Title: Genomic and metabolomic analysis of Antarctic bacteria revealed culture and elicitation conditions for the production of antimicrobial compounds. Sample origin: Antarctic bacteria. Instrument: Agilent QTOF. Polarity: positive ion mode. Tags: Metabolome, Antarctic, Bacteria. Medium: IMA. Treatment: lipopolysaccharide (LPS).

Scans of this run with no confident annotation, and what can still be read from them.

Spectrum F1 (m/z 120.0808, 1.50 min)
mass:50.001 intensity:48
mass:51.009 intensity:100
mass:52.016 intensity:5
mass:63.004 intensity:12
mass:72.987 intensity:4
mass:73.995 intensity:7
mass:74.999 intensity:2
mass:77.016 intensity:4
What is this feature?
Best ion formula, uncertain: C8H10N+. This scan alone may not settle the call. (p = 0.75)

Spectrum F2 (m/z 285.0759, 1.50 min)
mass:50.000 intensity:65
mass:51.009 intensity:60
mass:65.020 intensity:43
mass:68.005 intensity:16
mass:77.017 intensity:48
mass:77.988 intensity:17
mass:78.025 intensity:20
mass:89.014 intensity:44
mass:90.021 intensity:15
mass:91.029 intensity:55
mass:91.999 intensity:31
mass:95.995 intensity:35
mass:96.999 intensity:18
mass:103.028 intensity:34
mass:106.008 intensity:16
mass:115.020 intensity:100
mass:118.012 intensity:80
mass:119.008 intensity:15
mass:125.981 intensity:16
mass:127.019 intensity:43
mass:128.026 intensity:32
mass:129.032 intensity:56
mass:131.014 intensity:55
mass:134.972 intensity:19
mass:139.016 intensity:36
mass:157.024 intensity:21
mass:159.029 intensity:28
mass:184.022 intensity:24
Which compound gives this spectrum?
Composition C16H13O5+; not identified further. This scan alone may not settle the call. Much of the strong signal is not assigned to this ion.

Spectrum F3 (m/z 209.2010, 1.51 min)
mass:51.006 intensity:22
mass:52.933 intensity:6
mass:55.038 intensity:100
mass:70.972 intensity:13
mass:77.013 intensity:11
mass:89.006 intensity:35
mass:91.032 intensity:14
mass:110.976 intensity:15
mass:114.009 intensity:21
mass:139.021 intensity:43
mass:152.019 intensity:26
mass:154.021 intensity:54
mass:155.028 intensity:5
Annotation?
Best ion formula, uncertain: C13H25N2+. This scan alone may not settle the call. Much of the strong signal is not assigned to this ion.

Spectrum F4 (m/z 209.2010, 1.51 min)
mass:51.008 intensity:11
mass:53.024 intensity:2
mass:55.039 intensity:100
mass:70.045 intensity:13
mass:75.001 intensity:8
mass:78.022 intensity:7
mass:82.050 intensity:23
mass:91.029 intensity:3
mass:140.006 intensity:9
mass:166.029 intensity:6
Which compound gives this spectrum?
Best ion formula, uncertain: C13H25N2+. This scan alone may not settle the call. Much of the strong signal is not assigned to this ion.

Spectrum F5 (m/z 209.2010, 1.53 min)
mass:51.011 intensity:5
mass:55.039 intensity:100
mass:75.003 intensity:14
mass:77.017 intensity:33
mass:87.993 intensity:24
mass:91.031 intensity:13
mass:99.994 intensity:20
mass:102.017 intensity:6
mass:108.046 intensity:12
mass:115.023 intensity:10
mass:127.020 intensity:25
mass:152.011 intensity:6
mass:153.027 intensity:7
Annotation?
Composition C13H25N2+; not identified further. This scan alone may not settle the call. Much of the strong signal is not assigned to this ion.

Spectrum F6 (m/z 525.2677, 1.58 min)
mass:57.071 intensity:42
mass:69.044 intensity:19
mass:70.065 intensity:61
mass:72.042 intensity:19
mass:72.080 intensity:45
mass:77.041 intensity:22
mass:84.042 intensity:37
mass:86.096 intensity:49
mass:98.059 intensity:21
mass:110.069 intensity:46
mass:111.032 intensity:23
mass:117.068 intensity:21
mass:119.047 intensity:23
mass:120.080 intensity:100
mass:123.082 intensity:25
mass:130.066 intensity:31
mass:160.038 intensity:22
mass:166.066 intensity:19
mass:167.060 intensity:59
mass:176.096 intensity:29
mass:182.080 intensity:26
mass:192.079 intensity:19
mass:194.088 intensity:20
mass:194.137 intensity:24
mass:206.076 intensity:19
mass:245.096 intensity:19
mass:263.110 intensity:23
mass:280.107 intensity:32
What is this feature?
Small ions: 123.082 C8H11O+, 120.080 C8H10N+, 86.096 C5H12N+, 72.080 C4H10N+, 70.065 C4H8N+, 69.044 C3H5N2+, 57.071 C4H9+.

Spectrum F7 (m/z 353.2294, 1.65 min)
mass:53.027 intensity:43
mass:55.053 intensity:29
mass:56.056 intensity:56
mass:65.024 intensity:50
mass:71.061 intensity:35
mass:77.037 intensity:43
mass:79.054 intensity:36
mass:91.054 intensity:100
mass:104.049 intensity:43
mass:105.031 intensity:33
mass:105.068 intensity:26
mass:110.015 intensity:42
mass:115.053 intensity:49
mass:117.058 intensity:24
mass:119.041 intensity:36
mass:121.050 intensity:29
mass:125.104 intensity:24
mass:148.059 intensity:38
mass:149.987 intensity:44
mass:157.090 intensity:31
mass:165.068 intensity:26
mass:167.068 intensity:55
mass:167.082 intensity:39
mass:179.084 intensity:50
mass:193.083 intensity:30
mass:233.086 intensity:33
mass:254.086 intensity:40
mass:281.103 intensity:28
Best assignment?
Small ions: 79.054 C6H7+, 71.061 C3H7N2+, 55.053 C4H7+.

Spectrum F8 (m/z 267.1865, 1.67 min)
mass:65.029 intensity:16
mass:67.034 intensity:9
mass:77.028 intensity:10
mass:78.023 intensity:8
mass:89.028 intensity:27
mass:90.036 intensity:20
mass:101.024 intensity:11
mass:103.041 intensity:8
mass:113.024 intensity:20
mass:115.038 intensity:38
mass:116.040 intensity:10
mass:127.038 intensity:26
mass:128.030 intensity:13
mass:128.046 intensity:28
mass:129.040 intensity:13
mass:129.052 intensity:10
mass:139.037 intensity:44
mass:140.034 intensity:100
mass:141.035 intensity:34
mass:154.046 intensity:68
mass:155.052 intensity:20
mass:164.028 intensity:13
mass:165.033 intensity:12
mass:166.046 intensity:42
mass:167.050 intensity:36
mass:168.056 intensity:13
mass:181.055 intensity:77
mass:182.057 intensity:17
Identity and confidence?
Best ion formula, uncertain: C18H23N2+. This scan alone may not settle the call. Much of the strong signal is not assigned to this ion.

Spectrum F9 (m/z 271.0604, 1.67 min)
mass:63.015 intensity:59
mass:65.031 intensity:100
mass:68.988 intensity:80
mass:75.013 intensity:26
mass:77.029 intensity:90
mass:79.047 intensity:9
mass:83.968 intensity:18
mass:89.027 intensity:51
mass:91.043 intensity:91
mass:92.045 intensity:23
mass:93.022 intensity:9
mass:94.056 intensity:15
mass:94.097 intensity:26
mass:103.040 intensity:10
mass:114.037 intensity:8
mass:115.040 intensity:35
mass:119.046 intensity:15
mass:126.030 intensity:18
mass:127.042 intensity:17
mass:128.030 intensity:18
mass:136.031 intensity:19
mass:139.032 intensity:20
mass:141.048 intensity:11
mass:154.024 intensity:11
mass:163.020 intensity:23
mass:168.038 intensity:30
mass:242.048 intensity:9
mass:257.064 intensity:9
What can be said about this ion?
Composition C15H11O5+; not identified further. This scan alone may not settle the call. Much of the strong signal is not assigned to this ion.

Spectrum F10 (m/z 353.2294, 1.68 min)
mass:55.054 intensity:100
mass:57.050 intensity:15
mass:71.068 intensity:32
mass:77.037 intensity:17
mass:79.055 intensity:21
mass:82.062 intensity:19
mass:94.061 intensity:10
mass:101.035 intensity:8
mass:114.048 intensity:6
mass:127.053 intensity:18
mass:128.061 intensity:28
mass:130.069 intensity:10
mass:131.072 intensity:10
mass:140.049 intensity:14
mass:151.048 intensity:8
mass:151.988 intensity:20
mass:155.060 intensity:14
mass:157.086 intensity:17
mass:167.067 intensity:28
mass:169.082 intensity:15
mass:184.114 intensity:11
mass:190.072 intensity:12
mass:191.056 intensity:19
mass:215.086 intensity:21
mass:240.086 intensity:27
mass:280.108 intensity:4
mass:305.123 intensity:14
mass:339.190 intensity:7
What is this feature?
Best ion formula, uncertain: C20H33O5+. This scan alone may not settle the call. Much of the strong signal is not assigned to this ion.

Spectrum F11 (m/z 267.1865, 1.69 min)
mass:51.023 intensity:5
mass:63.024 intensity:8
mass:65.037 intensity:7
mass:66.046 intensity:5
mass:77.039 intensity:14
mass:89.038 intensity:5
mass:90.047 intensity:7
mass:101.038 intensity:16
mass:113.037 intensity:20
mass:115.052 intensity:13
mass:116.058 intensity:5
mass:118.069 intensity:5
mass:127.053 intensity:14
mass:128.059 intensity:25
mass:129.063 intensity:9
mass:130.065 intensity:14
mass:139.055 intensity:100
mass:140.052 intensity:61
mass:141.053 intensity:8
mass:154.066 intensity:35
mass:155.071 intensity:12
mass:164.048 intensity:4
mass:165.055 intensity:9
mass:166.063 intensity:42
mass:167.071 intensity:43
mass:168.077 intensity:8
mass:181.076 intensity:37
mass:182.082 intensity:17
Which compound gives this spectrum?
Reads as calcium adduct ion (CaC14H29NO+). (p = 0.55)

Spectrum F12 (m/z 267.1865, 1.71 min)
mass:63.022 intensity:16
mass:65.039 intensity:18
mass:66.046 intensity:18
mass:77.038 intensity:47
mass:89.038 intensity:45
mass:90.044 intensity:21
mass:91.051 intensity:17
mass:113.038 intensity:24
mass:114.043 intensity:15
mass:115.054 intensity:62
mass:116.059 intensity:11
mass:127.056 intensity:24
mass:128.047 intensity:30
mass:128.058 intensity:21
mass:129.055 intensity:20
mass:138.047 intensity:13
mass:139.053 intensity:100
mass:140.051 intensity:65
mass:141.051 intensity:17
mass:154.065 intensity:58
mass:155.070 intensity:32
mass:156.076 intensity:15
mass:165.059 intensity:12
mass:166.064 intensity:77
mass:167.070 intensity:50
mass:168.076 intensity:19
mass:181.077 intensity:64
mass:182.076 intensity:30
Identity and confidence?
Reads as calcium adduct ion (CaC14H29NO+). (p = 0.55)

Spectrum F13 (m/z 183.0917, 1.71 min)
mass:51.023 intensity:100 annotation:C4H3+ loss of C8H8N2
mass:52.032 intensity:16
mass:53.040 intensity:60 annotation:C4H5+ loss of C8H6N2
mass:54.033 intensity:16 annotation:C3H4N+ loss of C9H7N
mass:62.016 intensity:31
mass:63.024 intensity:21 annotation:C5H3+ loss of C7H8N2
mass:65.028 intensity:20
mass:65.036 intensity:15
mass:74.013 intensity:31
mass:77.039 intensity:31 annotation:C6H5+ loss of C6H6N2
mass:86.015 intensity:29
mass:88.031 intensity:19
mass:89.038 intensity:63 annotation:C7H5+ loss of C5H6N2
mass:90.045 intensity:26
mass:99.021 intensity:15
mass:100.029 intensity:16
mass:101.037 intensity:33 annotation:C8H5+ loss of C4H6N2
mass:102.045 intensity:17
mass:103.032 intensity:25
mass:113.038 intensity:55 annotation:C9H5+ loss of C3H6N2
mass:114.035 intensity:13
mass:116.051 intensity:18 annotation:C8H6N+ loss of C4H5N
mass:127.051 intensity:39
mass:128.050 intensity:37 annotation:C9H6N+ loss of C3H5N
mass:139.054 intensity:19 annotation:C11H7+ loss of CH4N2
mass:140.048 intensity:15 annotation:C10H6N+ loss of C2H5N
mass:154.066 intensity:16 annotation:C11H8N+ loss of CH3N
mass:164.045 intensity:14
Which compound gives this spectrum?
C12H11N2+; most likely C12H10N2 as [M+H]+. No structure assigned. This scan alone may not settle the call. (p = 0.92).
Candidates for C12H10N2 [M+H]+, with the chance of each: 5,10-dihydrophenazine, c1ccc2c(c1)Nc1ccccc1N2 7%; 9H-carbazol-3-amine, Nc1ccc2[nH]c3ccccc3c2c1 5%; none of these 88%

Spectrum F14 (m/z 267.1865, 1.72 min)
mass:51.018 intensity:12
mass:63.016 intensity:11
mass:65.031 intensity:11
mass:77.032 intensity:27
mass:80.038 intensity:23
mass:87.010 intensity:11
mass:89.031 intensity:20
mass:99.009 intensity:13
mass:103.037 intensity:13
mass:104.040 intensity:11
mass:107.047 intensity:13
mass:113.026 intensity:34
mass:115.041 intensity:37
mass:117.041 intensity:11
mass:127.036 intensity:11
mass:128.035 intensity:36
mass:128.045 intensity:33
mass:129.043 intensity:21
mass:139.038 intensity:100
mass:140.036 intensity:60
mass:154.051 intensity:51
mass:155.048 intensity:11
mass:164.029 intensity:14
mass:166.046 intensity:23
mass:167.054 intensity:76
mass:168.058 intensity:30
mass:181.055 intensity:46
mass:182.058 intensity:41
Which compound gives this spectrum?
Best ion formula, uncertain: C18H23N2+. This scan alone may not settle the call. Much of the strong signal is not assigned to this ion.

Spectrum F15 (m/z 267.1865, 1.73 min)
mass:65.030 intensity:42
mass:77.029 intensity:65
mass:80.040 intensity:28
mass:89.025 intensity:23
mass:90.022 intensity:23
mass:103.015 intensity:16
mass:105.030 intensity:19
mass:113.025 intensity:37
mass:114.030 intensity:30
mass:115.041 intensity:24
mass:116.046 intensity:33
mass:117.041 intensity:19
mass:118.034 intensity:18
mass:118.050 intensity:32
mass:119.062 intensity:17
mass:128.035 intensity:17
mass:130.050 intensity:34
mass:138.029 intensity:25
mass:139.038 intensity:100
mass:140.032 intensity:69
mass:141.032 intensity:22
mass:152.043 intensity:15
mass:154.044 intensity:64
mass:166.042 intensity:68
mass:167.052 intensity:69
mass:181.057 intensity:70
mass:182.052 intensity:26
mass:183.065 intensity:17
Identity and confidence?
Best ion formula, uncertain: C18H23N2+. This scan alone may not settle the call. Much of the strong signal is not assigned to this ion.

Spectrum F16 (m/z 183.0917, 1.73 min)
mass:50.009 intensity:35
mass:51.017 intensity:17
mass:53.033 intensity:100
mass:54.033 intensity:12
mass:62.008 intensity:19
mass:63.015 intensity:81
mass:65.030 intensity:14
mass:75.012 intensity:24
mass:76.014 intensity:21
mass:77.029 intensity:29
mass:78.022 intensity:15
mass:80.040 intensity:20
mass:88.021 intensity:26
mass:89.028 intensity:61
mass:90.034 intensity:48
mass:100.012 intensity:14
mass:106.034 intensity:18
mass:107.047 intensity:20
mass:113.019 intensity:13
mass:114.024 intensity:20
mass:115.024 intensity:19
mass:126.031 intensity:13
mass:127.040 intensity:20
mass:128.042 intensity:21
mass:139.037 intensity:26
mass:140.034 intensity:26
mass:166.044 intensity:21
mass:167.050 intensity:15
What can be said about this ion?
Composition C12H11N2+; not identified further. This scan alone may not settle the call. Much of the strong signal is not assigned to this ion.

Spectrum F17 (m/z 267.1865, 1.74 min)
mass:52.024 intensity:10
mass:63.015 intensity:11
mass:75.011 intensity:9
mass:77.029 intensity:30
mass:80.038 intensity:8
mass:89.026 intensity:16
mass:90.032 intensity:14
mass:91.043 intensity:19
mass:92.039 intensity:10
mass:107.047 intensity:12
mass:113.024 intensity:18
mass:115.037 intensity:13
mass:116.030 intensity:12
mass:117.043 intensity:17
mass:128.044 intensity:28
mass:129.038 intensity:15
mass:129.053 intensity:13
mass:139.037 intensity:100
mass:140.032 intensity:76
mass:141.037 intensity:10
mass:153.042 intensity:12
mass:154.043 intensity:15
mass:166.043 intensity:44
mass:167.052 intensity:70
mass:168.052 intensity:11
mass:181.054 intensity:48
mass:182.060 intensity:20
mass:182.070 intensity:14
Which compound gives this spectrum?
Best ion formula, uncertain: C18H23N2+. This scan alone may not settle the call. Much of the strong signal is not assigned to this ion.

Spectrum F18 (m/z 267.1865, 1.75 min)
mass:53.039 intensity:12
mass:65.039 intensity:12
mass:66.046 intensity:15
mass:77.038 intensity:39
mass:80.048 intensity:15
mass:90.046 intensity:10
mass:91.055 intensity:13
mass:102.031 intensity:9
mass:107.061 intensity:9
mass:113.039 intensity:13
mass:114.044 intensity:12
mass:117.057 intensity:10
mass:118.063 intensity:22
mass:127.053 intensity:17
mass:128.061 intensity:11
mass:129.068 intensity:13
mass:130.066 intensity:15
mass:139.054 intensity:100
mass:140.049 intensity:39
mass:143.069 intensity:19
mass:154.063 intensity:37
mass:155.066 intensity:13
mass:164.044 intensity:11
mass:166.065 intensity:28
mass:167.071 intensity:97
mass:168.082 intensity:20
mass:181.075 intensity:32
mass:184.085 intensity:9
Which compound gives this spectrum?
Reads as calcium adduct ion (CaC14H29NO+). (p = 0.55)

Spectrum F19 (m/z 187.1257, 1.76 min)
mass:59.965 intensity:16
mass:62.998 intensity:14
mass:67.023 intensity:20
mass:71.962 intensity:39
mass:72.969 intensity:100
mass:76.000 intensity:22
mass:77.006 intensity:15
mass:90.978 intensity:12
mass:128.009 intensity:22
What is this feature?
Best ion formula, uncertain: C9H19N2S+. This scan alone may not settle the call. Much of the strong signal is not assigned to this ion.
